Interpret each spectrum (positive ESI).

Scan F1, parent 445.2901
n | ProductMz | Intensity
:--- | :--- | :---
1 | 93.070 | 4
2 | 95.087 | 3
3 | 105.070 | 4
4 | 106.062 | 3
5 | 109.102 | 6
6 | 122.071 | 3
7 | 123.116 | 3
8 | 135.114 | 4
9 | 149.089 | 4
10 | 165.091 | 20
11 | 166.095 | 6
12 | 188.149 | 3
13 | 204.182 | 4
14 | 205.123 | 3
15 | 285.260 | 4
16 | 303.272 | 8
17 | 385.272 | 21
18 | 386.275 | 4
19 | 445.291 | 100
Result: Best ion formula, uncertain: C25H42NaO5+. Estimated probability 0.58. Retention 748 s.
Peak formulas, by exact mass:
- 93.070 C7H9+
- 105.070 C8H9+
- 109.102 C8H13+
- 122.071 C8H10O+•
- 123.116 C9H15+
- 165.091 C10H13O2+
- 205.123 C13H17O2+
- 445.291 precursor

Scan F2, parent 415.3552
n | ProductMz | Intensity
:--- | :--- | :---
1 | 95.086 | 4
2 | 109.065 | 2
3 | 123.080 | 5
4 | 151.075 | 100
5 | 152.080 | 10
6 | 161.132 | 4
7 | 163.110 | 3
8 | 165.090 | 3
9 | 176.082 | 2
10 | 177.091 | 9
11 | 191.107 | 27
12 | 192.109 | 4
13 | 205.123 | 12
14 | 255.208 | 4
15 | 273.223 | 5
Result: Best ion formula, uncertain: C28H47O2+. Estimated probability 0.87. Retention 751 s.
Peak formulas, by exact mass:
- 123.080 C8H11O+
- 151.075 C9H11O2+
- 177.091 C11H13O2+
- 191.107 C12H15O2+
- 205.123 C13H17O2+
Structure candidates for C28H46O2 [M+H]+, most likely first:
- CC(C)=CCCC(C)CCCC(C)CCCC1(C)CCc2cc(O)c(C)c(C)c2O1 24%
- CC(C)=CCCC(C)CCCC(C)CCCC1(C)CCc2c(C)c(O)cc(C)c2O1 13%
- not listed 63%

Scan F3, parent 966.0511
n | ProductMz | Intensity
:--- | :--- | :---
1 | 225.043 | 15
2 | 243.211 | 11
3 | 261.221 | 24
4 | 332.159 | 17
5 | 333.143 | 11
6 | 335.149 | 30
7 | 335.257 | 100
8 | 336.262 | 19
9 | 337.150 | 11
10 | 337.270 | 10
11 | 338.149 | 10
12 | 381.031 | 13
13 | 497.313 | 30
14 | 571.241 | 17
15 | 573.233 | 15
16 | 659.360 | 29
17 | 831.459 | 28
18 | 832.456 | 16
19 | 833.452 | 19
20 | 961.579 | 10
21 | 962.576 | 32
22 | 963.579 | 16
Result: Unknown. Retention 773 s.

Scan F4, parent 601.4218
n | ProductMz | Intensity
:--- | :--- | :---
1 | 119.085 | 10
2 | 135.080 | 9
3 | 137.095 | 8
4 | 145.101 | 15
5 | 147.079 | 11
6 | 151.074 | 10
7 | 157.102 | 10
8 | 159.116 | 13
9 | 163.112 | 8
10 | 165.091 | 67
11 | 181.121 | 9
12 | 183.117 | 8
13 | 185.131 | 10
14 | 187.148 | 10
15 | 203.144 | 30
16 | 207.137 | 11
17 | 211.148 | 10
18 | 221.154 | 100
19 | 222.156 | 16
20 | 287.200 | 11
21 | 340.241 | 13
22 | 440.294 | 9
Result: Best ion formula, uncertain: C40H57O4+. Estimated probability 0.79. Retention 774 s.
Peak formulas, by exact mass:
- 119.085 C9H11+
- 135.080 C9H11O+
- 137.095 C9H13O+
- 145.101 C11H13+
- 147.079 C10H11O+
- 151.074 C9H11O2+
- 159.116 C12H15+
- 163.112 C11H15O+
- 165.091 C10H13O2+
- 183.117 C14H15+
- 187.148 C14H19+
- 203.144 C14H19O+
- 207.137 C13H19O2+
- 211.148 C16H19+
- 221.154 C14H21O2+
- 287.200 C19H27O2+

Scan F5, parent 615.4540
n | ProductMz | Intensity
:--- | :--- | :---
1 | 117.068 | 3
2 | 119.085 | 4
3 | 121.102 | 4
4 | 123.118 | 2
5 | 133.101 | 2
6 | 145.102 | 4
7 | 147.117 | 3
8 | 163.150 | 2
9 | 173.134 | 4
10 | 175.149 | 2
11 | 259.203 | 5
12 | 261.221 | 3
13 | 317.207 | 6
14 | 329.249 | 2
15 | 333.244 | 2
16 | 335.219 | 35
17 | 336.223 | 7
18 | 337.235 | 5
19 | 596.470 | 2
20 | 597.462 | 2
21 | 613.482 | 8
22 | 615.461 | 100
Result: Best ion formula, uncertain: C36H64NaO6+. A better scan would help confirm this. Estimated probability 0.77. Retention 779 s.
Peak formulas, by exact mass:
- 119.085 C9H11+
- 133.101 C10H13+
- 145.102 C11H13+
- 147.117 C11H15+
- 259.203 C16H28NaO+
- 261.221 C18H29O+
- 317.207 C18H30NaO3+
- 335.219 C18H32NaO4+
- 337.235 C18H34NaO4+
- 615.461 precursor

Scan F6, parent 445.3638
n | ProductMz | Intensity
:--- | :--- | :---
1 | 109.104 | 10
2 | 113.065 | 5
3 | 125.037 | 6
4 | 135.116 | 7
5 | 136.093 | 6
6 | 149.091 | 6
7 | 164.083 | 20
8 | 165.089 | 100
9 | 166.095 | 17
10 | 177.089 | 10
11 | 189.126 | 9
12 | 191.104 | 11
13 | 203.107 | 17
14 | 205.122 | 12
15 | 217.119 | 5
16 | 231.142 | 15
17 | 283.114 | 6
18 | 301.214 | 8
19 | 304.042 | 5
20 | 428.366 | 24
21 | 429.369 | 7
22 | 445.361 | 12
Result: Composition C29H49O3+; not identified further. A better scan would help confirm this. Much of the strong signal is not assigned to this ion. Retention 789 s.

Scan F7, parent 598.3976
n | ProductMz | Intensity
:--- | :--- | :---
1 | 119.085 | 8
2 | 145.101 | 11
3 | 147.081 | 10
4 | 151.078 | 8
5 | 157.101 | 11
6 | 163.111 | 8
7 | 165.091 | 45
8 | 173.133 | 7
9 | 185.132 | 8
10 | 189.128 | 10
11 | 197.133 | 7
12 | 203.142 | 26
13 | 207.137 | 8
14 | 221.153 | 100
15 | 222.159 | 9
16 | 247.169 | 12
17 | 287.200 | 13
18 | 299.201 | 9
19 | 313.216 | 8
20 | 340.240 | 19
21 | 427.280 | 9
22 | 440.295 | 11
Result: Fragments with one fitting formula: 173.133 C13H17+, 157.101 C12H13+, 145.101 C11H13+, 119.085 C9H11+. Retention 796 s.

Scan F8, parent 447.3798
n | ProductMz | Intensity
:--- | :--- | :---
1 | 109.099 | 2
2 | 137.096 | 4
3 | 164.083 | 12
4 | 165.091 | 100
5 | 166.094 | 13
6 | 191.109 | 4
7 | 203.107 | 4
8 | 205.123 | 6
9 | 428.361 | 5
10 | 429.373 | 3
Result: Formula candidates: C29H51O3+ (44% of fragment height). Top candidate: [M+H]+ of C29H50O3. If C29H51O3+: fragment formulas: 203.107 C13H15O2+, 165.091 C10H13O2+, 137.096 C9H13O+. Retention 797 s.

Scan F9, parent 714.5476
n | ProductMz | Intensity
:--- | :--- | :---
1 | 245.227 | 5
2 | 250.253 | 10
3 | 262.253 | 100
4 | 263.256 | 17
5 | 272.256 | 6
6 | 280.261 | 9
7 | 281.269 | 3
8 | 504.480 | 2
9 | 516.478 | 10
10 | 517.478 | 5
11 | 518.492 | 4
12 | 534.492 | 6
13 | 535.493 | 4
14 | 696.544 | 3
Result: C40H76NO9+; most likely C40H75NO9 as [M+H]+. No structure assigned. Estimated probability 0.99. Retention 801 s.
Peak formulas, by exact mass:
- 245.227 C18H29+
- 250.253 C17H32N+
- 262.253 C18H32N+
- 516.478 C34H62NO2+

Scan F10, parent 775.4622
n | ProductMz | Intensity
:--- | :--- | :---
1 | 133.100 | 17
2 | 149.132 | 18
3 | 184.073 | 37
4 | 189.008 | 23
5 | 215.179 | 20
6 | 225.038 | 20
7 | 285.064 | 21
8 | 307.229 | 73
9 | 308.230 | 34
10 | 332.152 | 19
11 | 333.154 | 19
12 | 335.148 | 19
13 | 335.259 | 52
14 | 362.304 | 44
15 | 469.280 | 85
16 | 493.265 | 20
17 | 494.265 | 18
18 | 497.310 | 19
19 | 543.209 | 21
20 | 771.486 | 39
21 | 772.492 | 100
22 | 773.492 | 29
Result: Fragments with one fitting formula: 149.132 C11H17+. Retention 808 s.

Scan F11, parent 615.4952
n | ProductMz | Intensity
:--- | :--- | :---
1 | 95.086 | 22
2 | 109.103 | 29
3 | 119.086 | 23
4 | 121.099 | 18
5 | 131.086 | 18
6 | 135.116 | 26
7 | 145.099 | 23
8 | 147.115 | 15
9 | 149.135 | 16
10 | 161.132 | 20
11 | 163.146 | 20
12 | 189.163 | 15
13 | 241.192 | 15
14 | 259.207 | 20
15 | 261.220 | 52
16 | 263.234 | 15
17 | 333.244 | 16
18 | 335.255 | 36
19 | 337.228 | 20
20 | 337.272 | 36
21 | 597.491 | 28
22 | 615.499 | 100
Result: Composition C39H67O5+; not identified further. A better scan would help confirm this. Retention 811 s.

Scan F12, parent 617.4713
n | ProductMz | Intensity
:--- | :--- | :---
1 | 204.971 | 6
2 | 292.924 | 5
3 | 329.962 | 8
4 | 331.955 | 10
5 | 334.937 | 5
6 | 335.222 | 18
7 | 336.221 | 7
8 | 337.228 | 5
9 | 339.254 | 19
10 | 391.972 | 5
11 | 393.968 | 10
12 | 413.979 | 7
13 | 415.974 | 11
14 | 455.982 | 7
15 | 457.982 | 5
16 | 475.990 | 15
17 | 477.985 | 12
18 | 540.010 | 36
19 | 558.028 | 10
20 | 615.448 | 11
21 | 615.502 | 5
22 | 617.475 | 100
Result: Best ion formula, uncertain: C36H66NaO6+. A better scan would help confirm this. Retention 823 s.

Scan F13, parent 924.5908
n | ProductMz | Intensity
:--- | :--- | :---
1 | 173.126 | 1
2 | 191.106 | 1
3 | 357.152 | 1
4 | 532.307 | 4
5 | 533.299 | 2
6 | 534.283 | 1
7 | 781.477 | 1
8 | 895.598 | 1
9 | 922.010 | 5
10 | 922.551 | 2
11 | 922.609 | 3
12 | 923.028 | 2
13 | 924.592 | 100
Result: Best ion formula, uncertain: C50H87NO12P+. A better scan would help confirm this. Retention 826 s.

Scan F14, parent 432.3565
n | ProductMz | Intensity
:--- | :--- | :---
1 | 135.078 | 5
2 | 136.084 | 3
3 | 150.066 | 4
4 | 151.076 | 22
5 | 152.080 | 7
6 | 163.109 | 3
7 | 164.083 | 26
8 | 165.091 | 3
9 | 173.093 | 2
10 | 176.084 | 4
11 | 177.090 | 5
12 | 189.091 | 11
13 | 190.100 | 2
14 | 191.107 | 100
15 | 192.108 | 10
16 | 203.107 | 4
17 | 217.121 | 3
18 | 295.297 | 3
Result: Fragments with one fitting formula: 151.076 C9H11O2+. Formula candidates: C26H46N3O2+ (67% of fragment height). Retention 827 s.

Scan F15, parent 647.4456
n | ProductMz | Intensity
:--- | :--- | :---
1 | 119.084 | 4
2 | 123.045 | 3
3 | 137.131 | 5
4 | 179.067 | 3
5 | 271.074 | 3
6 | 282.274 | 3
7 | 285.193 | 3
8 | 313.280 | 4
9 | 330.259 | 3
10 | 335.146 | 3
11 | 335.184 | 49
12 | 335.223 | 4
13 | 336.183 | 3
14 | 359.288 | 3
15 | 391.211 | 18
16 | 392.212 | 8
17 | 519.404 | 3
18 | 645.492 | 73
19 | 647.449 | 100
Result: Best ion formula, uncertain: C36H64NaO8+. A better scan would help confirm this. Retention 833 s.

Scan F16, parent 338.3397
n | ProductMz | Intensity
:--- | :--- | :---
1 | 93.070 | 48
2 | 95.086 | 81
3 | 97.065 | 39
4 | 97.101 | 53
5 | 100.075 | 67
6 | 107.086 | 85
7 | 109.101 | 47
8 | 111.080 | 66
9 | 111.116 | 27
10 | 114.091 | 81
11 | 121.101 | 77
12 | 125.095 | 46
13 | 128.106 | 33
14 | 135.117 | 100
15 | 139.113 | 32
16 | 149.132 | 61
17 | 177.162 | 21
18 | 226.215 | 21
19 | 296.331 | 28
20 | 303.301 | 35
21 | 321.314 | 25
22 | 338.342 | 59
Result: C22H44NO+; most likely C22H43NO as [M+H]+. No structure assigned. Estimated probability 0.97. Retention 836 s.
Peak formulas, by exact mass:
- 93.070 C7H9+
- 95.086 C7H11+
- 97.065 C6H9O+
- 97.101 C7H13+
- 100.075 C5H10NO+
- 107.086 C8H11+
- 109.101 C8H13+
- 111.080 C7H11O+
- 111.116 C8H15+
- 114.091 C6H12NO+
- 121.101 C9H13+
- 125.095 C8H13O+
- 128.106 C7H14NO+
- 135.117 C10H15+
- 149.132 C11H17+
- 226.215 C14H28NO+
- 296.331 C20H42N+
- 321.314 C22H41O+
- 338.342 precursor

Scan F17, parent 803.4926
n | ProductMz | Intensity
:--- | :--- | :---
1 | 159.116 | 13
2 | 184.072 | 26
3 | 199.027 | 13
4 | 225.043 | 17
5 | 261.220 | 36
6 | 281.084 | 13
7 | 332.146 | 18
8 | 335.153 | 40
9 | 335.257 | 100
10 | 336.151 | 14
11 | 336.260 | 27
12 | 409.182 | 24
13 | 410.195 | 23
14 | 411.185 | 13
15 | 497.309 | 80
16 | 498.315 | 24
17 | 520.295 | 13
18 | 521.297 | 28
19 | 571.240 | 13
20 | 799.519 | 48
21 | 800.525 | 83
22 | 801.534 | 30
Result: Best ion formula, uncertain: C44H77KO8P+. This ion alone may not settle the call. Retention 858 s.

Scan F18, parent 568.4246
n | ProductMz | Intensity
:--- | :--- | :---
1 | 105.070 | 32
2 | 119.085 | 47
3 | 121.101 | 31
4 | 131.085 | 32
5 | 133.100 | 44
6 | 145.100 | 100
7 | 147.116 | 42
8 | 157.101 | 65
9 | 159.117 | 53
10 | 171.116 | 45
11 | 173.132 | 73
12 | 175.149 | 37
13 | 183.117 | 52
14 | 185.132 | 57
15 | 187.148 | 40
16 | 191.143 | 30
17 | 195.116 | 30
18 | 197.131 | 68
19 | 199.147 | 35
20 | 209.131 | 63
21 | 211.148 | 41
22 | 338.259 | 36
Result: Fragments with one fitting formula: 173.132 C13H17+, 171.116 C13H15+, 159.117 C12H15+, 157.101 C12H13+, 147.116 C11H15+, 145.100 C11H13+, 131.085 C10H11+, 121.101 C9H13+, 119.085 C9H11+, 105.070 C8H9+. Retention 862 s.

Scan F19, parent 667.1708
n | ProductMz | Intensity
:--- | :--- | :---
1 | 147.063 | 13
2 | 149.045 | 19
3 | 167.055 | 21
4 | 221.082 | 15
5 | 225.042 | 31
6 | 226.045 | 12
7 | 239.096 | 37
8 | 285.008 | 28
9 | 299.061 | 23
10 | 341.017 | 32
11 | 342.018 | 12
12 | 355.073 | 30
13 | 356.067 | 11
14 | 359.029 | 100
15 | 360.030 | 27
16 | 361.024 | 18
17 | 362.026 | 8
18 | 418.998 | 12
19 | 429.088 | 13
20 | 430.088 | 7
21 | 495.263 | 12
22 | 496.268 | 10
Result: Reads as siloxane background ion. Estimated probability 0.95. Retention 883 s.

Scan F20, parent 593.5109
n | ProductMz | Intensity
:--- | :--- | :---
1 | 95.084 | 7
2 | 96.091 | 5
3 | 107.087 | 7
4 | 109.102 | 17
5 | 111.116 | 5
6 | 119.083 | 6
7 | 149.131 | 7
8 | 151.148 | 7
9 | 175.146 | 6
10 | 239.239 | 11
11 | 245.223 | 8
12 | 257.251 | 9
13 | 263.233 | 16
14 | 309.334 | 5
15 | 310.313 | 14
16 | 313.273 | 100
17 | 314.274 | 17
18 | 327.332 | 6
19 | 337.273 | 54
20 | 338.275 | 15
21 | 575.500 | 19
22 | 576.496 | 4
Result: C37H69O5+; most likely C37H68O5 as [M+H]+. No structure assigned. Estimated probability 0.95. Retention 886 s.
Peak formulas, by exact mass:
- 109.102 C8H13+
- 111.116 C8H15+
- 151.148 C11H19+
- 313.273 C19H37O3+
- 337.273 C21H37O3+
- 575.500 C37H67O4+

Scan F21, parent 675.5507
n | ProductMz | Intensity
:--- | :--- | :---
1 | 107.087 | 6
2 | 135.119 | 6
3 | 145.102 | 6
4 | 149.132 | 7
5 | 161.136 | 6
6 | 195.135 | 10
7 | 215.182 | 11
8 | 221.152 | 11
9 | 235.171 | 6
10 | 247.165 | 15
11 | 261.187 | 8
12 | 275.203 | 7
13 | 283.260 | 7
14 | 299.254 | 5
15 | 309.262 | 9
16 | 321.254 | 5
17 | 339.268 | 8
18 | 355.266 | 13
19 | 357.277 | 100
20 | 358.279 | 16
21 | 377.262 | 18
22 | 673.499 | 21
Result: C42H75O6+; most likely C42H74O6 as [M+H]+. No structure assigned. A better scan would help confirm this. Estimated probability 0.83. Retention 898 s.
Peak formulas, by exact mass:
- 145.102 C11H13+
- 149.132 C11H17+
- 221.152 C14H21O2+
- 339.268 C24H35O+
- 357.277 C24H37O2+
Structure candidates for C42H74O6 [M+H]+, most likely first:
- CCCCCCC(O)CCCCCCCCCCC(=O)OC1CCC2(C)C(CCC3C2CC(O)C2(C)C(C(C)CCC(=O)O)CCC32)C1 (in silico) 7%
- CCCCCCC(O)CCCCCCCCCCC(=O)OC1CCC2(C)C(C1)CC(O)C1C2CCC2(C)C(C(C)CCC(=O)O)CCC12 (in silico) 5%
- not listed 88%

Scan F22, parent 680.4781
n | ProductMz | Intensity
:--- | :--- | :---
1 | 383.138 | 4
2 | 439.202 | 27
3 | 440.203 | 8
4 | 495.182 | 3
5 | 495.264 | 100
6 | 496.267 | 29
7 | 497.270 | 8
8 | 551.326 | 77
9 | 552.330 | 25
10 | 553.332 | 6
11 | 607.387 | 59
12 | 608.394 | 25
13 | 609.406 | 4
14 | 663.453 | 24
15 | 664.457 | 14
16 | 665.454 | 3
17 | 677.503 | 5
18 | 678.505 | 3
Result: Likely Tris(2,4-di-tert-butylphenyl)phosphate, CC(C)(C)c1ccc(OP(=O)(Oc2ccc(C(C)(C)C)cc2C(C)(C)C)Oc2ccc(C(C)(C)C)cc2C(C)(C)C)c(C(C)(C)C)c1 (C42H63O4P, [M+NH4]+). Estimated probability 0.80. Retention 915 s.
Peak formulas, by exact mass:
- 439.202 C26H32O4P+
- 495.264 C30H40O4P+
- 551.326 C34H48O4P+
- 609.406 C38H58O4P+
- 663.453 C42H64O4P+
Structure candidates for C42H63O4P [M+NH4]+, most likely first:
- Tris(2,4-di-tert-butylphenyl)phosphate, CC(C)(C)c1ccc(OP(=O)(Oc2ccc(C(C)(C)C)cc2C(C)(C)C)Oc2ccc(C(C)(C)C)cc2C(C)(C)C)c(C(C)(C)C)c1 80%
- not listed 20%

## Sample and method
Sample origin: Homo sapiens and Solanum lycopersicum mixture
Instrument: maXis
Preparation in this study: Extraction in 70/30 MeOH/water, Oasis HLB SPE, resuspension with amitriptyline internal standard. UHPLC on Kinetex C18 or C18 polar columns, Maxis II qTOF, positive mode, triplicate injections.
Serum percent: 0
Material: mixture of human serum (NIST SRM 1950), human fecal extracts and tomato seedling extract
Extract: 70/30 methanol/water, SPE Oasis HLB
Project: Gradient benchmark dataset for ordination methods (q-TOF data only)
